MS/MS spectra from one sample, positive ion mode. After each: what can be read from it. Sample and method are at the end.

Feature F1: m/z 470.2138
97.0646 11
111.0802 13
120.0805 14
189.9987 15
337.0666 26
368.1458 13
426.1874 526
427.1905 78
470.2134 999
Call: Ion C24H33NNaO7+, likely [M+Na]+ of C24H33NO7; structure open. Confidence 0.78. RT = 257 s.
Peaks:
- 426.1874 C22H29NNaO6+ (C2H4O lost)
- 470.2134 C24H33NNaO7+ (precursor)

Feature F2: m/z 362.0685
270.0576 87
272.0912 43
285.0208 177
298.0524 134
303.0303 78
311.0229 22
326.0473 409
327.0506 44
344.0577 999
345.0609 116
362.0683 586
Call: Ion C17H16NO6S+, likely [M+H]+ of C17H15NO6S; structure open. Confidence 0.86. RT = 259 s.
Peaks:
- 270.0576 C15H12NO2S+ (C2H4O4 lost)
- 272.0912 C15H14NO4+ (C2H2O2S lost)
- 285.0208 C15H9O4S+ (C2H7NO2 lost)
- 298.0524 C16H12NO3S+ (CH2O2 + H2O lost)
- 326.0473 C17H12NO4S+ (2 H2O lost)
- 344.0577 C17H14NO5S+ (H2O lost)
- 362.0683 C17H16NO6S+ (precursor)

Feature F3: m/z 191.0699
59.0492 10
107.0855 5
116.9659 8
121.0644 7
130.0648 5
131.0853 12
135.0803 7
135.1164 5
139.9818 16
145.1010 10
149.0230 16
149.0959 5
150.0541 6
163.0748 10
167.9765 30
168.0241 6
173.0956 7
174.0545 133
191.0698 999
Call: Reads as calcium adduct ion (CaC5H15N2O3+). Confidence 0.57. RT = 264 s

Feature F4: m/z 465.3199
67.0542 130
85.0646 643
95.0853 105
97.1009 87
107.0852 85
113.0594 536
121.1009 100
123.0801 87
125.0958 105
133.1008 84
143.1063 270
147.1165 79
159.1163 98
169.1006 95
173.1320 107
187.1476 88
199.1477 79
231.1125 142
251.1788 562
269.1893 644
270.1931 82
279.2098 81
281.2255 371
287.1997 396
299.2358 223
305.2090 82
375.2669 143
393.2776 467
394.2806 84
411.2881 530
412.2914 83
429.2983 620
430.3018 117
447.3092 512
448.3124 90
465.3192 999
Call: Ion C27H45O6+, likely [M+H]+ of C27H44O6; structure open. Confidence 0.82. RT = 266 s.
Peaks:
- 67.0542 C5H7+
- 85.0646 C5H9O+
- 95.0853 C7H11+
- 97.1009 C7H13+
- 107.0852 C8H11+
- 113.0594 C6H9O2+
- 123.0801 C8H11O+
- 125.0958 C8H13O+
- 133.1008 C10H13+
- 143.1063 C8H15O2+
- 147.1165 C11H15+
- 159.1163 C12H15+
- 169.1006 C13H13+
- 173.1320 C13H17+
- 187.1476 C14H19+
- 199.1477 C15H19+
- 251.1788 C19H23+
- 287.1997 C19H27O2+
- 299.2358 C21H31O+
- 375.2669 C27H35O+ (H10O5 lost)
- 393.2776 C27H37O2+ (H8O4 lost)
- 411.2881 C27H39O3+ (3 H2O lost)
- 429.2983 C27H41O4+ (2 H2O lost)
- 447.3092 C27H43O5+ (H2O lost)
- 465.3192 C27H45O6+ (precursor)

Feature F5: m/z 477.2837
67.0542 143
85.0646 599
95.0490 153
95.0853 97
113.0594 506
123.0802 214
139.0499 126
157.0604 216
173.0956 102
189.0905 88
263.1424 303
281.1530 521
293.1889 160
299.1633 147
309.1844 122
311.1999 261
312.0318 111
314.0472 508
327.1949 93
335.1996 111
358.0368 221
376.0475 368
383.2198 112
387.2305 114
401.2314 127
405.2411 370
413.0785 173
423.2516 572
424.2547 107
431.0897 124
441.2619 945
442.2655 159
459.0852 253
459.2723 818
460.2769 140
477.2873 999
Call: Neutral losses: H2O to 459.2723, 2 H2O to 441.2619, 3 H2O to 423.2516. By mass alone: 157.0604 C6H9N2O3+, 139.0499 C6H7N2O2+, 123.0802 C8H11O+, 113.0594 C6H9O2+, 95.0853 C7H11+, 95.0490 C6H7O+, 85.0646 C5H9O+, 67.0542 C5H7+. No confident formula. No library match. RT = 268 s

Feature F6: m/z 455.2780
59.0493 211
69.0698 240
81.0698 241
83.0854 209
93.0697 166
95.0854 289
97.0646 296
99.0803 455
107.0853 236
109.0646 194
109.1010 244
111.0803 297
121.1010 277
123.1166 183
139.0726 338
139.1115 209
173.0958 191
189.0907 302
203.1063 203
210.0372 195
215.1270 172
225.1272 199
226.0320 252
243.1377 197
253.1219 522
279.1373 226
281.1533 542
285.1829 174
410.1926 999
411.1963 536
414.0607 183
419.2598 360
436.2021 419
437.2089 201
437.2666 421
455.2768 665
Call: Best ion formula, uncertain: C28H39O5+. Confidence 0.73. RT = 270 s.
Peaks:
- 59.0493 C3H7O+
- 69.0698 C5H9+
- 81.0698 C6H9+
- 83.0854 C6H11+
- 93.0697 C7H9+
- 95.0854 C7H11+
- 97.0646 C6H9O+
- 99.0803 C6H11O+
- 107.0853 C8H11+
- 109.0646 C7H9O+
- 109.1010 C8H13+
- 111.0803 C7H11O+
- 123.1166 C9H15+
- 139.1115 C9H15O+
- 173.0958 C12H13O+
- 189.0907 C12H13O2+
- 203.1063 C13H15O2+
- 215.1270 C11H19O4+
- 225.1272 C16H17O+
- 243.1377 C16H19O2+
- 253.1219 C17H17O2+
- 279.1373 C19H19O2+
- 281.1533 C19H21O2+
- 437.2666 C28H37O4+ (H2O lost)
- 455.2768 C28H39O5+ (precursor)

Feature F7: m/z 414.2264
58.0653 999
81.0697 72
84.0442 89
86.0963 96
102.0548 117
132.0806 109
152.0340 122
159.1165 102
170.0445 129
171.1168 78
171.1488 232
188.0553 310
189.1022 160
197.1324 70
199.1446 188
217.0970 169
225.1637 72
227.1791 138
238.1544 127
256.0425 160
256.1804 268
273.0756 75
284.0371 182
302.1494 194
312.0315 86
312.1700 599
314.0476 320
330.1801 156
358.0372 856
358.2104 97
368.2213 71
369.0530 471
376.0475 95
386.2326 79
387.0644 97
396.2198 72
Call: Ion formula C24H32NO5+; adduct and structure open. This ion alone may not settle the call. RT = 272 s

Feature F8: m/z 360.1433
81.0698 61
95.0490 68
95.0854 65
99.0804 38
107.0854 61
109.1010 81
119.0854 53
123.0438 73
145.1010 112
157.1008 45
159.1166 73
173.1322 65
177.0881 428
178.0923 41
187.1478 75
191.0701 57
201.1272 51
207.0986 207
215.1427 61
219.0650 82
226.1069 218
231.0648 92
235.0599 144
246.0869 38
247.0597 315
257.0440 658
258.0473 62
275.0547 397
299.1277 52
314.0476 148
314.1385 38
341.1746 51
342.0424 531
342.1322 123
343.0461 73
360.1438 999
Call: Ion C19H22NO6+, likely [M+H]+ of C19H21NO6; structure open. Confidence 0.89. RT = 273 s.
Peaks:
- 81.0698 C6H9+
- 95.0490 C6H7O+
- 95.0854 C7H11+
- 99.0804 C6H11O+
- 107.0854 C8H11+
- 109.1010 C8H13+
- 119.0854 C9H11+
- 123.0438 C7H7O2+
- 145.1010 C11H13+
- 157.1008 C12H13+
- 159.1166 C12H15+
- 173.1322 C13H17+
- 187.1478 C14H19+
- 191.0701 C11H11O3+
- 201.1272 C14H17O+
- 215.1427 C15H19O+
- 219.0650 C12H11O4+
- 226.1069 C11H16NO4+
- 231.0648 C13H11O4+
- 235.0599 C12H11O5+
- 247.0597 C13H11O5+
- 257.0440 C14H9O5+
- 275.0547 C14H11O6+ (C5H11N lost)
- 299.1277 C18H19O4+ (CH3NO2 lost)
- 314.1385 C18H20NO4+ (CH2O2 lost)
- 342.1322 C19H20NO5+ (H2O lost)
- 360.1438 C19H22NO6+ (precursor)

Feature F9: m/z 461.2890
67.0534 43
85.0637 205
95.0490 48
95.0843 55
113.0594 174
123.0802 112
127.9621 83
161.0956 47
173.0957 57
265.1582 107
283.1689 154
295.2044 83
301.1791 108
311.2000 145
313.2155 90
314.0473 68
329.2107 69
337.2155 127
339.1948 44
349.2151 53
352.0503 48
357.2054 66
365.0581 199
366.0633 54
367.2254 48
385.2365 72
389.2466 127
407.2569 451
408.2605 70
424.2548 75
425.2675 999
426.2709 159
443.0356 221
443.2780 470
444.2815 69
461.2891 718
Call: Ion C27H41O6+, likely [M+H]+ of C27H40O6; structure open. Confidence 0.77. RT = 276 s.
Peaks:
- 67.0534 C5H7+
- 85.0637 C5H9O+
- 95.0490 C6H7O+
- 113.0594 C6H9O2+
- 123.0802 C8H11O+
- 161.0956 C11H13O+
- 173.0957 C12H13O+
- 283.1689 C19H23O2+
- 295.2044 C21H27O+
- 301.1791 C19H25O3+
- 311.2000 C21H27O2+
- 313.2155 C21H29O2+
- 329.2107 C21H29O3+
- 349.2151 C24H29O2+
- 357.2054 C22H29O4+
- 367.2254 C24H31O3+ (C3H10O3 lost)
- 385.2365 C24H33O4+ (C3H8O2 lost)
- 389.2466 C27H33O2+ (H8O4 lost)
- 407.2569 C27H35O3+ (3 H2O lost)
- 425.2675 C27H37O4+ (2 H2O lost)
- 443.2780 C27H39O5+ (H2O lost)
- 461.2891 C27H41O6+ (precursor)

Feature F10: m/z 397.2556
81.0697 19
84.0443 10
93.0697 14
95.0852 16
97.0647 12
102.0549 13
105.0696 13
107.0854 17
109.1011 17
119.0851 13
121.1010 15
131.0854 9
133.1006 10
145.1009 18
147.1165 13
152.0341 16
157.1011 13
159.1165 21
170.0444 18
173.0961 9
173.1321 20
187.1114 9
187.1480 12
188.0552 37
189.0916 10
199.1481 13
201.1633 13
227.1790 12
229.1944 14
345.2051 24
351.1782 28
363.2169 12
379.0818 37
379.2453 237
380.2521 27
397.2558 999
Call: Ion C20H38NaO6+, likely [M+Na]+ of C20H38O6; structure open. Confidence 0.88. RT = 277 s.
Peaks:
- 81.0697 C6H9+
- 93.0697 C7H9+
- 95.0852 C7H11+
- 97.0647 C6H9O+
- 105.0696 C8H9+
- 107.0854 C8H11+
- 109.1011 C8H13+
- 119.0851 C9H11+
- 133.1006 C10H13+
- 145.1009 C11H13+
- 147.1165 C11H15+
- 157.1011 C12H13+
- 159.1165 C12H15+
- 173.1321 C13H17+
- 187.1114 C13H15O+
- 187.1480 C14H19+
- 199.1481 C15H19+
- 201.1633 C15H21+
- 227.1790 C17H23+
- 229.1944 C17H25+
- 379.2453 C20H36NaO5+ (H2O lost)
- 397.2558 C20H38NaO6+ (precursor)

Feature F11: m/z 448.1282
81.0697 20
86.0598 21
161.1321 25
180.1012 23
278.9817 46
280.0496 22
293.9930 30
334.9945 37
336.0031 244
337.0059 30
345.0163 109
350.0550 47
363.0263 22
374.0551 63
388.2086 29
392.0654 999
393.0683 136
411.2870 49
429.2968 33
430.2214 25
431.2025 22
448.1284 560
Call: Reads as metal adduct ion. Confidence 0.50. RT = 279 s

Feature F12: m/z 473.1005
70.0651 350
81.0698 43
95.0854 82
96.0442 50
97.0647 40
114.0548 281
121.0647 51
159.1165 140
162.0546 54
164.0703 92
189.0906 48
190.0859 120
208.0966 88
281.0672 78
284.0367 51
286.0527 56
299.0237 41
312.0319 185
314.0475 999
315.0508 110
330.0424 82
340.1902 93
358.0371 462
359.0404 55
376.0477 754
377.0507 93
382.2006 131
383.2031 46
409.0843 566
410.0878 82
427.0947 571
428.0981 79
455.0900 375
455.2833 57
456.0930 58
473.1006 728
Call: Ion C22H21N2O8S+, likely [M+H]+ of C22H20N2O8S; structure open. Confidence 0.80. RT = 280 s.
Peaks:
- 70.0651 C4H8N+
- 81.0698 C6H9+
- 95.0854 C7H11+
- 96.0442 C5H6NO+
- 114.0548 C5H8NO2+
- 121.0647 C8H9O+
- 159.1165 C12H15+
- 162.0546 C9H8NO2+
- 164.0703 C9H10NO2+
- 189.0906 C12H13O2+
- 190.0859 C11H12NO2+
- 208.0966 C11H14NO3+
- 284.0367 C15H10NO3S+
- 286.0527 C15H12NO3S+
- 312.0319 C16H10NO4S+
- 314.0475 C16H12NO4S+
- 330.0424 C16H12NO5S+
- 358.0371 C17H12NO6S+
- 376.0477 C17H14NO7S+ (C5H7NO lost)
- 409.0843 C21H17N2O5S+ (CH2O2 + H2O lost)
- 427.0947 C21H19N2O6S+ (CH2O2 lost)
- 455.0900 C22H19N2O7S+ (H2O lost)
- 473.1006 C22H21N2O8S+ (precursor)

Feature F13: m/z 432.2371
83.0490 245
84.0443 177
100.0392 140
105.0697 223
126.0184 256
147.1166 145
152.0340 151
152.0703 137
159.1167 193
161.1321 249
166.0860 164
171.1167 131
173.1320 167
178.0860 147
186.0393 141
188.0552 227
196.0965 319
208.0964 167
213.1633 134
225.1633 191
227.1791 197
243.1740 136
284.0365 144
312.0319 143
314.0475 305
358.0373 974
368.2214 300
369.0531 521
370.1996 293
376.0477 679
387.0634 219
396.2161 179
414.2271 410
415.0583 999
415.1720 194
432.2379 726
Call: Best ion formula, uncertain: C24H34NO6+. Confidence 0.63. RT = 280 s.
Peaks:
- 83.0490 C5H7O+
- 84.0443 C4H6NO+
- 100.0392 C4H6NO2+
- 105.0697 C8H9+
- 126.0184 C5H4NO3+
- 147.1166 C11H15+
- 152.0340 C7H6NO3+
- 152.0703 C8H10NO2+
- 159.1167 C12H15+
- 161.1321 C12H17+
- 166.0860 C9H12NO2+
- 171.1167 C13H15+
- 173.1320 C13H17+
- 178.0860 C10H12NO2+
- 186.0393 C7H8NO5+
- 188.0552 C7H10NO5+
- 196.0965 C10H14NO3+
- 208.0964 C11H14NO3+
- 213.1633 C16H21+
- 225.1633 C17H21+
- 227.1791 C17H23+
- 243.1740 C17H23O+
- 368.2214 C23H30NO3+ (CH2O2 + H2O lost)
- 370.1996 C22H28NO4+ (C2H6O2 lost)
- 396.2161 C24H30NO4+ (2 H2O lost)
- 414.2271 C24H32NO5+ (H2O lost)
- 432.2379 C24H34NO6+ (precursor)

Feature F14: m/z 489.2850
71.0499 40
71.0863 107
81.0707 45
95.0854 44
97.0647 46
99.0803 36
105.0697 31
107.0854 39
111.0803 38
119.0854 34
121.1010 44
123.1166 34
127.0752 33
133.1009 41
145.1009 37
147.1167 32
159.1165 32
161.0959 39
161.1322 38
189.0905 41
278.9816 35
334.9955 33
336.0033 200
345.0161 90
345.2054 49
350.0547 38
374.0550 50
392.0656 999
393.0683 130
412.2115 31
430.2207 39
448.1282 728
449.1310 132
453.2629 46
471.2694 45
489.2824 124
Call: Best ion formula, uncertain: C28H41O7+. This scan alone may not settle the call. Much of the strong signal is not assigned to this ion. RT = 281 s

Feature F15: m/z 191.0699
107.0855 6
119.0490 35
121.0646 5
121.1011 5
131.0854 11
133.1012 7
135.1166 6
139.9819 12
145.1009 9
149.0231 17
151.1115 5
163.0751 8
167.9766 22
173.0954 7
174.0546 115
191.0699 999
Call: Ion formula C11H11O3+; adduct and structure open. This scan alone may not settle the call. RT = 282 s

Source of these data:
Sample origin: Alternaria
MS platform: Q Exactive
Sample: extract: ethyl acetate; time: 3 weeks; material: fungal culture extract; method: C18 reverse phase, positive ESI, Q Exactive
Data set: Chemical and Genetic Fungal Diversity
